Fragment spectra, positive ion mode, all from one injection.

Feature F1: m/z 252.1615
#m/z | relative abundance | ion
252.159 | 1.00 | precursor
234.149 | 0.09 | C14H20NO2+ (loss of H2O)
234.112 | 0.14 | 
234.076 | 0.03 | 
229.037 | 0.03 | 
216.137 | 0.04 | C14H18NO+ (loss of 2 H2O)
206.118 | 0.04 | C12H16NO2+ (loss of C2H6O)
192.102 | 0.03 | C11H14NO2+ (loss of C3H8O)
188.106 | 0.02 | 
160.097 | 0.15 | C7H14NO3+ (loss of C7H8)
152.071 | 0.02 | 
142.087 | 0.02 | 
136.112 | 0.02 | 
136.062 | 0.02 | 
135.044 | 0.02 | 
117.070 | 0.05 | C9H9+ (loss of C5H13NO3)
117.055 | 0.02 | 
108.081 | 0.02 | 
104.107 | 0.02 | 
102.009 | 0.02 | 
98.060 | 0.01 | 
91.054 | 0.65 | C7H7+ (loss of C7H15NO3)
87.044 | 0.03 | C4H7O2+ (loss of C10H15NO)
What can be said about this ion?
C14H22NO3+; most likely C14H21NO3 as [M+H]+. No structure assigned. Retention time: 0.6 min.

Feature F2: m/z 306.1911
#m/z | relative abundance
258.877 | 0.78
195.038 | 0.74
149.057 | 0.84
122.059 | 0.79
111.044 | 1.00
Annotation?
Best ion formula, uncertain: C14H28NO6+. Retention time: 0.8 min.

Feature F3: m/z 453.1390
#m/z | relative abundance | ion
449.931 | 0.08 | 
369.111 | 0.16 | 
351.863 | 0.09 | 
291.133 | 0.13 | 
291.084 | 0.16 | 
267.904 | 0.07 | 
264.054 | 0.07 | 
208.060 | 0.17 | 
165.054 | 0.17 | C9H9O3+
147.044 | 0.13 | C9H7O2+
145.032 | 0.19 | 
139.039 | 1.00 | C7H7O3+
137.156 | 0.08 | 
123.044 | 0.47 | C7H7O2+
107.908 | 0.07 | 
98.877 | 0.08 | 
97.029 | 0.10 | C5H5O2+
85.029 | 0.10 | C4H5O2+
Identity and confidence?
C21H25O11+; most likely C21H24O11 as [M+H]+. No structure assigned. This scan alone may not settle the call. Retention time: 0.7 min.
Chance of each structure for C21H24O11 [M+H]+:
- 45% Catechin 7-O-glucopyranoside, OCC1OC(Oc2cc(O)c3c(c2)OC(c2ccc(O)c(O)c2)C(O)C3)C(O)C(O)C1O
- 15% Catechin-5-O-glucoside, OCC1OC(Oc2cc(O)cc3c2CC(O)C(c2ccc(O)c(O)c2)O3)C(O)C(O)C1O
- 6% Catechin 4'-O-glucopyranoside, OCC1OC(Oc2ccc(C3Oc4cc(O)cc(O)c4CC3O)cc2O)C(O)C(O)C1O
- 5% Catechin 3'-glucoside, OCC1OC(Oc2cc(C3Oc4cc(O)cc(O)c4CC3O)ccc2O)C(O)C(O)C1O
- 29% none of these

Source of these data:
Study organism: Homo sapiens
Mass spectrometer: Q Exactive
Setting: house
Material: surface swab
Extract: ethanol
Title: Homechem LCMS data
Accession: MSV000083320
